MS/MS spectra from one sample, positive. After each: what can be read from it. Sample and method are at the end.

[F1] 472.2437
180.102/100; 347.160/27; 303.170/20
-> Formula candidates: C25H34N3O6+ (score 0.38, explains 78%). RT = 3.8 min

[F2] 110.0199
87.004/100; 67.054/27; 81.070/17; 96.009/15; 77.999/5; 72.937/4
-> Probably not a sample metabolite as such: magnesium adduct ion, MgC2H4N3O+. A better scan would help confirm this. RT = 3.8 min

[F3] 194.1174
194.117/100 "precursor"; 135.044/58 "C8H7O2+"; 58.066/19 "C3H8N+"; 71.952/6; 107.049/3 "C7H7O+"; 130.989/2
-> [M]+ of C11H16NO2; best candidate, uncertain: (4-carboxyphenyl)methyl-trimethylazanium, C[N+](C)(C)Cc1ccc(C(=O)O)cc1. RT = 3.8 min.
Ranked candidates for C11H16NO2 [M]+: (4-carboxyphenyl)methyl-trimethylazanium, C[N+](C)(C)Cc1ccc(C(=O)O)cc1 0.57; (3-carboxyphenyl)methyl-trimethylazanium, C[N+](C)(C)Cc1cccc(C(=O)O)c1 0.06; not listed 0.37

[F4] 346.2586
60.045/100 "C2H6NO+"; 85.065/25 "C5H9O+"; 346.259/23 "precursor"; 180.102/12 "C10H14NO2+"; 279.204/7; 173.118/7 "C9H17O3+"; 266.907/6; 231.189/6; 53.899/5; 59.991/4
-> Ion formula probably C18H36NO5+. A better scan would help confirm this. RT = 3.8 min

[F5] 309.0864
263.081/100 "C16H11N2O2+"; 309.086/87 "precursor"; 281.091/43 "C16H13N2O3+"; 264.084/8
-> [M+H]+ of C17H12N2O4, probably Flazin, O=C(O)c1cc2c([nH]c3ccccc32)c(-c2ccc(CO)o2)n1. RT = 3.8 min.
Ranked candidates for C17H12N2O4 [M+H]+: Flazin, O=C(O)c1cc2c([nH]c3ccccc32)c(-c2ccc(CO)o2)n1 0.75; not listed 0.25

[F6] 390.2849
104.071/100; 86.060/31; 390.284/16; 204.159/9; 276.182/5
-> Formula candidates: C20H40NO6+ (score 0.68, explains 77%). If C20H40NO6+: main product ions: 204.159 C10H22NO3+, 104.071 C4H10NO2+, 86.060 C4H8NO+. RT = 3.8 min

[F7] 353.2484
353.248/100 "precursor"; 335.235/24; 95.085/18 "C7H11+"; 157.101/16 "C12H13+"; 159.117/13 "C12H15+"; 211.147/12 "C16H19+"; 107.085/11 "C8H11+"; 101.060/7 "C5H9O2+"; 145.101/6 "C11H13+"; 197.132/6 "C15H17+"; 143.086/5 "C11H11+"; 171.116/5 "C13H15+"; 223.147/5 "C17H19+"; 336.241/5; 131.085/5 "C10H11+"; 121.101/4 "C9H13+"; 81.070/4 "C6H9+"; 317.225/4; 199.148/4 "C15H19+"; 111.044/4 "C6H7O2+"; 183.118/4 "C14H15+"; 181.062/4; 55.055/4 "C4H7+"; 271.169/4 "C18H23O2+"; 185.133/4 "C14H17+"; 265.815/4; 173.131/4; 93.070/3 "C7H9+"
-> Composition C24H33O2+; not identified further. Likely class: Steroids and steroid derivatives. RT = 3.9 min

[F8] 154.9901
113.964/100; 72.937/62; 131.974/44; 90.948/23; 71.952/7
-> Reads as inorganic or metal-containing ion. RT = 4.0 min

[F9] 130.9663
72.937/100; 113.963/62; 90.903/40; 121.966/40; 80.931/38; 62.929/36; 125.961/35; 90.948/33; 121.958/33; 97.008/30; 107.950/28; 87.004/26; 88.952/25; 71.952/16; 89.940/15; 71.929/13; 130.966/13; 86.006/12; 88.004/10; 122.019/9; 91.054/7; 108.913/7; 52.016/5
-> Reads as inorganic or metal-containing ion. RT = 4.0 min

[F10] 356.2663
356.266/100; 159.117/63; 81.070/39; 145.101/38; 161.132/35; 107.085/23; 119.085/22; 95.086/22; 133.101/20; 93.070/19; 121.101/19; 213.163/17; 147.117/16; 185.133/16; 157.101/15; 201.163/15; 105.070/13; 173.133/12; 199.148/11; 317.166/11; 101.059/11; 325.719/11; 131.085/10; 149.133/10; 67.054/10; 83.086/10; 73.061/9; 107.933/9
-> Composition C24H35O2+; not identified further. Likely class: Steroids and steroid derivatives. The selected precursor is its M+1 isotope peak. RT = 4.1 min

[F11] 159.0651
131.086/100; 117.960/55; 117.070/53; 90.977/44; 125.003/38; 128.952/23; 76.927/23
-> Ion formula probably C7H11O4+. A better scan would help confirm this. RT = 4.1 min

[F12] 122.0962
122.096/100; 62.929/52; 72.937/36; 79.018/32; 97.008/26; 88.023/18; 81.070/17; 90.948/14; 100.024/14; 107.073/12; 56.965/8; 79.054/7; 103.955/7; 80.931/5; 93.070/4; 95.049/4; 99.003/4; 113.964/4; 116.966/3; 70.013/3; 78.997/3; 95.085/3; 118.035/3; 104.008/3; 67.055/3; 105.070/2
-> Composition C8H12N+; not identified further. A better scan would help confirm this. RT = 4.1 min

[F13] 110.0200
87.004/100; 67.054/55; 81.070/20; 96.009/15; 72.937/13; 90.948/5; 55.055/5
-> Probably not a sample metabolite as such: magnesium adduct ion, MgC2H4N3O+. A better scan would help confirm this. RT = 4.1 min

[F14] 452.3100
452.312/100 "precursor"; 110.071/50 "C5H8N3+"; 156.078/20; 406.308/7; 286.790/7; 221.280/6; 117.908/6; 393.122/6
-> Likely formula C24H41N3O5 ([M+H]+, ion C24H42N3O5+). RT = 4.1 min

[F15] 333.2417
333.242/100 "precursor"; 149.133/22 "C11H17+"; 135.116/13 "C10H15+"; 279.209/12; 93.070/12 "C7H9+"; 175.147/11 "C13H19+"; 297.220/11 "C21H29O+"; 81.070/10 "C6H9+"; 105.070/9 "C8H9+"; 107.085/9 "C8H11+"; 119.086/8 "C9H11+"; 161.132/8 "C12H17+"; 185.132/8 "C14H17+"; 145.101/8 "C11H13+"; 291.886/7; 79.054/6 "C6H7+"; 121.102/6 "C9H13+"; 173.132/6 "C13H17+"; 55.055/6 "C4H7+"; 109.101/6 "C8H13+"; 85.995/6; 117.071/5
-> Likely formula C21H32O3 ([M+H]+, ion C21H33O3+). Likely class: Steroids and steroid derivatives. RT = 4.2 min.
Ranked candidates for C21H32O3 [M+H]+: 5beta-dihydrodeoxycorticosterone, CC12CCC(=O)CC1CCC1C2CCC2(C)C(C(=O)CO)CCC12 0.39; Alfaxalone, CC(=O)C1CCC2C3CCC4CC(O)CCC4(C)C3C(=O)CC12C 0.19; C#CC1(O)CCC2C3CCC4CC(O)C(O)CC4(C)C3CCC21C 0.07; CC(=O)C12OC1CC1C3CCC4CC(O)CCC4(C)C3CCC12C 0.04; C#CC1(O)CCC2C3CCC4CC(O)CCC4(C)C3C(O)CC21C (in silico) 0.03; not listed 0.28

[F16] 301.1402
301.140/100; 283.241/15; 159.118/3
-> Ion formula probably C16H22NaO4+. A better scan would help confirm this. RT = 4.3 min

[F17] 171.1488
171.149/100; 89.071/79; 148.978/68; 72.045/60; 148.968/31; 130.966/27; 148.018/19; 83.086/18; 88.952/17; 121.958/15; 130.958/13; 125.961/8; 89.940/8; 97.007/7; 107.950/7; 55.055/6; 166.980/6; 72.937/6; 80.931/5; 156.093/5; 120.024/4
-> [M+H]+ of C9H18N2O; best candidate, uncertain: 3-Cyclohexyl-1,1-dimethylurea, CN(C)C(=O)NC1CCCCC1. RT = 4.3 min

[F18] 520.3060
520.305/100 "precursor"; 456.308/31 "C26H43NNaO4+"; 148.004/11; 142.914/7
-> Ion formula probably C27H47NNaO5S+. RT = 4.4 min.
Ranked candidates for C27H47NO5S [M+Na]+: CC1CCC2(C)C(C1)CC(O)C1C2CCC2(C)C(C(C)CCC(=O)NCCS(=O)(=O)O)CCC12 0.08; CC(CCCC(=O)NCCS(=O)(=O)O)C1CCC2C3CCC4CC(O)CCC4(C)C3CCC12C (in silico) 0.06; CC(CCC(=O)NCCS(=O)(=O)O)C1CCC2C3CC(C)C4CC(O)CCC4(C)C3CCC12C 0.04; CC(CCC(=O)NCCS(C)(=O)=O)C1CCC2C3C(O)CC4CC(O)CCC4(C)C3CCC12C 0.04; not listed 0.78

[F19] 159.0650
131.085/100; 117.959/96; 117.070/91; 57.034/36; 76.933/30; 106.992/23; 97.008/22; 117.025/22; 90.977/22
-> Reads as inorganic or metal-containing ion. A better scan would help confirm this. RT = 4.4 min

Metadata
Source: Rattus
Mass spectrometer: Q Exactive
Preparation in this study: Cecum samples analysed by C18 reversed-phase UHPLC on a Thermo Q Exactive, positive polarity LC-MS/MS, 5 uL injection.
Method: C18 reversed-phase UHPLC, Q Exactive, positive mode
Material: cecum
Title: SEED - Rat Cecum
Accession: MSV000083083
